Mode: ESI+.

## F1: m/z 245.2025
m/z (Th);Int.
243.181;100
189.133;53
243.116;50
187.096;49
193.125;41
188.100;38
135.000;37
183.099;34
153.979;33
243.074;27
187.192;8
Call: Tentative composition C16H25N2+. Some main peaks are unassigned, so the spectrum may be mixed. RT 121 s.

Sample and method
Source: Homo sapiens
Acquired on: maXis
Extract: ethanol-water (1:1)
Method: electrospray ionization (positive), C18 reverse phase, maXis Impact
Clinical group: healthy
Material: skin swab
Dataset: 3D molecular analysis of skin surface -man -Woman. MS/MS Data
